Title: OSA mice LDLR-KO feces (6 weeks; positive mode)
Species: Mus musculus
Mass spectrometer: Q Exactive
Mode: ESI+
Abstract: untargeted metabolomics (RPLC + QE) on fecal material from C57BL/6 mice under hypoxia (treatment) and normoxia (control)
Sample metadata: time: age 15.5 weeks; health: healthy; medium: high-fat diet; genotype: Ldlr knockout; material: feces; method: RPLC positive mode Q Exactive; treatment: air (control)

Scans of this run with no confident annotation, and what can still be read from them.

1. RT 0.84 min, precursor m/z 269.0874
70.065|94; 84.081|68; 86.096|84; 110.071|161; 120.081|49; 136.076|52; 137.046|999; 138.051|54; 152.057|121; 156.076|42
Tentatively Inosine, O=c1nc[nH]c2c1ncn2C1OC(CO)C(O)C1O (C10H12N4O5, [M+H]+). Class: Purine nucleosides. Estimated probability 0.68.
Peak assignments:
  m/z 156.076 C6H10N3O2+
  m/z 137.046 C5H5N4O+
  m/z 136.076 C8H10NO+
  m/z 120.081 C8H10N+
  m/z 110.071 C5H8N3+
  m/z 84.081 C5H10N+
  m/z 70.065 C4H8N+
Possible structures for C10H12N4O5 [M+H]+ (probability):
  Inosine, O=c1nc[nH]c2c1ncn2C1OC(CO)C(O)C1O (0.68)
  Allopurinol riboside, OCC1OC(n2ncc3c(O)ncnc32)C(O)C1O (0.04)
  something else (0.28)

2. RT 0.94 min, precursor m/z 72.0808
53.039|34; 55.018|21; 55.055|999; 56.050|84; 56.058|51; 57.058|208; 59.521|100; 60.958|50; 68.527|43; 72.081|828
Tentative composition C4H10N+. May be an in-source fragment. Estimated probability 0.87.
Peak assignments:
  m/z 72.081 precursor
  m/z 56.050 C3H6N+
  m/z 55.055 C4H7+

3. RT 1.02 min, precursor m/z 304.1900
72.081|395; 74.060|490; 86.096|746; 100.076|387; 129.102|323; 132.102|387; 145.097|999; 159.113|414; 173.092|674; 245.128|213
By mass alone: 86.096 C5H12N+, 74.060 C3H8NO+, 72.081 C4H10N+.

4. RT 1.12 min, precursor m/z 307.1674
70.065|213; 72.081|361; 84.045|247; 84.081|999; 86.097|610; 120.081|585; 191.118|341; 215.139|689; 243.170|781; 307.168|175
Candidate ion formulas, none certain: C13H27N2O4S+ (91% of fragment height). By mass alone: 120.081 C8H10N+, 86.097 C5H12N+, 84.081 C5H10N+, 84.045 C4H6NO+, 72.081 C4H10N+, 70.065 C4H8N+.

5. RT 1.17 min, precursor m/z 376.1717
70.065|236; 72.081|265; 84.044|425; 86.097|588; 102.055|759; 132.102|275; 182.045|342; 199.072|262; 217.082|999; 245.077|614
[M+H]+ of C15H25N3O8; a weak lead is Asp-Glu-Leu, CC(C)CC(NC(=O)C(CCC(=O)O)NC(=O)C(N)CC(=O)O)C(=O)O or something close to it. Estimated probability 0.51.
Peak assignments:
  m/z 245.077 C9H13N2O6+
  m/z 217.082 C8H13N2O5+
  m/z 199.072 C8H11N2O4+
  m/z 182.045 C8H8NO4+
  m/z 132.102 C6H14NO2+
  m/z 102.055 C4H8NO2+
  m/z 86.097 C5H12N+
  m/z 84.044 C4H6NO+
  m/z 72.081 C4H10N+
  m/z 70.065 C4H8N+
Possible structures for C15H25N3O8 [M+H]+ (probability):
  Asp-Glu-Ile, CCC(C)C(NC(=O)C(CCC(=O)O)NC(=O)C(N)CC(=O)O)C(=O)O (0.09)
  Asp-Glu-Leu, CC(C)CC(NC(=O)C(CCC(=O)O)NC(=O)C(N)CC(=O)O)C(=O)O (0.08)
  something else (0.83)

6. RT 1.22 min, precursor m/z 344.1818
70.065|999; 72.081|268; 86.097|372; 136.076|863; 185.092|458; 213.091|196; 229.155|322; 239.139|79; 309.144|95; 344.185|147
[M+H]+ of C15H25N3O6; a weak lead is Asp-Pro-Ile, CCC(C)C(NC(=O)C1CCCN1C(=O)C(N)CC(=O)O)C(=O)O or something close to it. Estimated probability 0.52.
Peak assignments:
  m/z 344.185 precursor
  m/z 309.144 C15H21N2O5+
  m/z 239.139 C12H19N2O3+
  m/z 229.155 C11H21N2O3+
  m/z 213.091 C14H13O2+
  m/z 185.092 C8H13N2O3+
  m/z 136.076 C8H10NO+
  m/z 86.097 C5H12N+
  m/z 72.081 C4H10N+
  m/z 70.065 C4H8N+
Possible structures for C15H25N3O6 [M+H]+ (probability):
  Asp-Pro-Ile, CCC(C)C(NC(=O)C1CCCN1C(=O)C(N)CC(=O)O)C(=O)O (0.24)
  Asp-Pro-Leu, CC(C)CC(NC(=O)C1CCCN1C(=O)C(N)CC(=O)O)C(=O)O (0.16)
  something else (0.60)

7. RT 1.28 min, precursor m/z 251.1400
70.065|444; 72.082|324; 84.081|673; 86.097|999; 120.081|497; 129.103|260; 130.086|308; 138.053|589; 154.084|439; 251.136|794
By mass alone: 129.103 C6H13N2O+, 120.081 C8H10N+, 86.097 C5H12N+, 84.081 C5H10N+, 72.082 C4H10N+, 70.065 C4H8N+.

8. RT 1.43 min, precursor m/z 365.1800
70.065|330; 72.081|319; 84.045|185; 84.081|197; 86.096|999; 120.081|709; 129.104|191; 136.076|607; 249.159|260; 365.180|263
Likely formula C15H26N4O5 ([M+Na]+, ion C15H26N4NaO5+). This ion alone may not settle the call. Estimated probability 0.88.
Peak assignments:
  m/z 365.180 precursor
  m/z 249.159 C14H21N2O2+
  m/z 136.076 C8H10NO+
  m/z 120.081 C8H10N+
  m/z 86.096 C5H12N+
  m/z 84.081 C5H10N+
  m/z 84.045 C4H6NO+
  m/z 72.081 C4H10N+
  m/z 70.065 C4H8N+

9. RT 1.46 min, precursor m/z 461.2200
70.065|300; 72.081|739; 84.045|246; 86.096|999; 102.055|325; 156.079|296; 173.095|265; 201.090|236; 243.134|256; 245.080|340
By mass alone: 102.055 C4H8NO2+, 86.096 C5H12N+, 84.045 C4H6NO+, 72.081 C4H10N+, 70.065 C4H8N+.

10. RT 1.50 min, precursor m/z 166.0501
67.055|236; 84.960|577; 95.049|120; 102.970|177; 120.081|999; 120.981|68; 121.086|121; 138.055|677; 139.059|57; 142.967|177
Tentative composition C8H8NO3+. This spectrum alone may not be enough to confirm it. Some main peaks are unassigned, so the spectrum may be mixed.

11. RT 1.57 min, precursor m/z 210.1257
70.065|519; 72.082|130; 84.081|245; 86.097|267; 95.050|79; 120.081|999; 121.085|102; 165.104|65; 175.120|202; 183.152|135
Candidate ion formulas, none certain: C8H21NO3P+ (86% of fragment height). Assuming C8H21NO3P+: fragment formulas: 120.081 C8H10N+, 86.097 C5H12N+, 84.081 C5H10N+, 72.082 C4H10N+, 70.065 C4H8N+.

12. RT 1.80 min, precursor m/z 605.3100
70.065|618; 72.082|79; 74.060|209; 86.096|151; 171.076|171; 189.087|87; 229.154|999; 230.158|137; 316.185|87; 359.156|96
Likely formula C25H44N6O11 ([M+H]+, ion C25H45N6O11+). Class: Polypeptides. Estimated probability 0.88.
Peak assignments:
  m/z 229.154 C11H21N2O3+
  m/z 189.087 C7H13N2O4+
  m/z 171.076 C7H11N2O3+
  m/z 86.096 C5H12N+
  m/z 74.060 C3H8NO+
  m/z 72.082 C4H10N+
  m/z 70.065 C4H8N+

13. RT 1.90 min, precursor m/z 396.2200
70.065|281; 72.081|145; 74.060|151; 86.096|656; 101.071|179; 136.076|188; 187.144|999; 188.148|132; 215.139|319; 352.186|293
By mass alone: 101.071 C4H9N2O+, 86.096 C5H12N+, 74.060 C3H8NO+, 72.081 C4H10N+, 70.065 C4H8N+.

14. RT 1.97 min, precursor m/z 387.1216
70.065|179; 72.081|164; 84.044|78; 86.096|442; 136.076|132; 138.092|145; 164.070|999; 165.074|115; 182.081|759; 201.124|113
Candidate ion formulas, none certain: C16H23N2O7S+ (100% of fragment height). By mass alone: 86.096 C5H12N+, 84.044 C4H6NO+, 72.081 C4H10N+, 70.065 C4H8N+.

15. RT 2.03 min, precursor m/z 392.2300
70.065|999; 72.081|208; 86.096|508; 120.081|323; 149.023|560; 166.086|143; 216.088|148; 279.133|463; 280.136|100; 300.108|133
By mass alone: 120.081 C8H10N+, 86.096 C5H12N+, 72.081 C4H10N+, 70.065 C4H8N+.

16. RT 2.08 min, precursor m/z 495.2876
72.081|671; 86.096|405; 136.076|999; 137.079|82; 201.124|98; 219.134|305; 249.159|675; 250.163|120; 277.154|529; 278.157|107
Candidate ion formulas, none certain: C26H43N2O5S+ (94% of fragment height). By mass alone: 86.096 C5H12N+, 72.081 C4H10N+.

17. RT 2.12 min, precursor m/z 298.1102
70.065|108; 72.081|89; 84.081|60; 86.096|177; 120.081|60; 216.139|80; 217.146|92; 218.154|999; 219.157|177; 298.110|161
Candidate ion formulas, none certain: C14H20NO4S+ (86% of fragment height). Losses from the precursor: SO3 to 218.154. By mass alone: 120.081 C8H10N+, 86.096 C5H12N+, 84.081 C5H10N+, 72.081 C4H10N+, 70.065 C4H8N+.

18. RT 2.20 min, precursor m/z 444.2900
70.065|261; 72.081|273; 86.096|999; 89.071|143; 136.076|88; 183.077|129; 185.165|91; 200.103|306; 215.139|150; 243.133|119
By mass alone: 89.071 C3H9N2O+, 86.096 C5H12N+, 72.081 C4H10N+, 70.065 C4H8N+.

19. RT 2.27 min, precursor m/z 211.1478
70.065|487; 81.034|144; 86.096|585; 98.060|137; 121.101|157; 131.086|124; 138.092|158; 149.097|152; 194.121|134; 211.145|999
Losses from the precursor: NH3 to 194.121. By mass alone: 131.086 C10H11+, 121.101 C9H13+.

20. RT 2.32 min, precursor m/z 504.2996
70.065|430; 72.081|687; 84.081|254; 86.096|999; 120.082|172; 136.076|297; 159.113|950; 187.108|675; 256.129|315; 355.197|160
By mass alone: 86.096 C5H12N+, 84.081 C5H10N+, 72.081 C4H10N+, 70.065 C4H8N+.

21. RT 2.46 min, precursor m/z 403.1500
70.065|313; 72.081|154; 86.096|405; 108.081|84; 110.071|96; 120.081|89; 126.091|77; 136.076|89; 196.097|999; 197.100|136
By mass alone: 120.081 C8H10N+, 108.081 C7H10N+, 86.096 C5H12N+, 72.081 C4H10N+, 70.065 C4H8N+.

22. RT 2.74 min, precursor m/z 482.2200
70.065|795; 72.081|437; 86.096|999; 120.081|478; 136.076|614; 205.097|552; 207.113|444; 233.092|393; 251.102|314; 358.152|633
By mass alone: 120.081 C8H10N+, 86.096 C5H12N+, 72.081 C4H10N+, 70.065 C4H8N+.

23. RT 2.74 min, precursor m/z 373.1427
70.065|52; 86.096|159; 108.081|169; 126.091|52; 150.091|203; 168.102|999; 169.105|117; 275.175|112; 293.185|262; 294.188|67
Candidate ion formulas, none certain: C16H25N2O6S+ (93% of fragment height). Losses from the precursor: SO3 to 293.185. By mass alone: 108.081 C7H10N+, 86.096 C5H12N+, 70.065 C4H8N+.

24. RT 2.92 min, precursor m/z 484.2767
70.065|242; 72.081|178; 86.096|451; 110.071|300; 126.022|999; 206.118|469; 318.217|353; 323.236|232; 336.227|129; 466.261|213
Likely formula C25H41NO6S ([M+H]+, ion C25H42NO6S+). Class: Steroids and steroid derivatives. Estimated probability 0.78.
Peak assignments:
  m/z 466.261 C25H40NO5S+
  m/z 336.227 C20H32O4+•
  m/z 323.236 C23H31O+
  m/z 318.217 C20H30O3+•
  m/z 206.118 C12H16NO2+
  m/z 126.022 C2H8NO3S+
  m/z 86.096 C5H12N+
  m/z 72.081 C4H10N+
  m/z 70.065 C4H8N+

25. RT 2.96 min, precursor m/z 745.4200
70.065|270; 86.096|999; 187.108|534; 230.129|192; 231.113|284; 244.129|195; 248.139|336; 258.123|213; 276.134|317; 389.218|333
Tentative composition C36H57N8O9+. Class: Polypeptides. Estimated probability 0.69.
Peak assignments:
  m/z 276.134 C14H18N3O3+
  m/z 258.123 C14H16N3O2+
  m/z 248.139 C13H18N3O2+
  m/z 231.113 C13H15N2O2+
  m/z 230.129 C13H16N3O+
  m/z 187.108 C8H15N2O3+
  m/z 86.096 C5H12N+
  m/z 70.065 C4H8N+

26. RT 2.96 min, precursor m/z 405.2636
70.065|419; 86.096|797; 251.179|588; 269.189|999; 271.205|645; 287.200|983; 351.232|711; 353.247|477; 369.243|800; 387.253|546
Losses from the precursor: H2O to 387.253, 2 H2O to 369.243, 3 H2O to 351.232. By mass alone: 86.096 C5H12N+, 70.065 C4H8N+.

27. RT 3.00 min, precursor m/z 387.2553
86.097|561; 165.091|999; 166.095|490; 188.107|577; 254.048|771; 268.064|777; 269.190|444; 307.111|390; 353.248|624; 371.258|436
By mass alone: 86.097 C5H12N+.

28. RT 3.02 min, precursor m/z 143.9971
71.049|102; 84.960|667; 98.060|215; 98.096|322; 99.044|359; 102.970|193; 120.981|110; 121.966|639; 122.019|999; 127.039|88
Unassigned.

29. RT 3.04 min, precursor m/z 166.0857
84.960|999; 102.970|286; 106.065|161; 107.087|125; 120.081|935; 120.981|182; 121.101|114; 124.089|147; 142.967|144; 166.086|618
The ion is C9H12NO2+.

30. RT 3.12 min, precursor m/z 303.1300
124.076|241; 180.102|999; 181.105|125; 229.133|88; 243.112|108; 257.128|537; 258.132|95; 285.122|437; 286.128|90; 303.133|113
Candidate ion formulas, none certain: C14H20N2NaO4+ (85% of fragment height).

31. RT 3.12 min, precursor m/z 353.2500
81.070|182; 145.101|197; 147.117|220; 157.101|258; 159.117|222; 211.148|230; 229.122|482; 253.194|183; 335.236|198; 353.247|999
By mass alone: 157.101 C12H13+, 147.117 C11H15+, 145.101 C11H13+, 81.070 C6H9+.

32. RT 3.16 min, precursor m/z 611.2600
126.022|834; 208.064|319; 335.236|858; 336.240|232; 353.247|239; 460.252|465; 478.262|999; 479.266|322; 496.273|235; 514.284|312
Unassigned.

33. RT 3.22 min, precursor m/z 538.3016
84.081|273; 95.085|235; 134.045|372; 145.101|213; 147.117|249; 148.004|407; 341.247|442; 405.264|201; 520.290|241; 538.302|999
Candidate ion formulas, none certain: C28H44NO9+ (96% of fragment height). Assuming C28H44NO9+: assigned ions: 520.290 C28H42NO8+, 405.264 C24H37O5+, 341.247 C23H33O2+, 147.117 C11H15+, 145.101 C11H13+, 134.045 C4H8NO4+, 95.085 C7H11+, 84.081 C5H10N+. Losses from the precursor: H2O to 520.290.

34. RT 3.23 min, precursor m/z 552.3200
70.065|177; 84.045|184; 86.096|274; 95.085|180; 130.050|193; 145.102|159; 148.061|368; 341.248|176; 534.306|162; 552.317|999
Candidate ion formulas, none certain: C29H46NO9+ (91% of fragment height). By mass alone: 145.102 C11H13+, 130.050 C5H8NO3+, 95.085 C7H11+, 86.096 C5H12N+, 84.045 C4H6NO+, 70.065 C4H8N+.
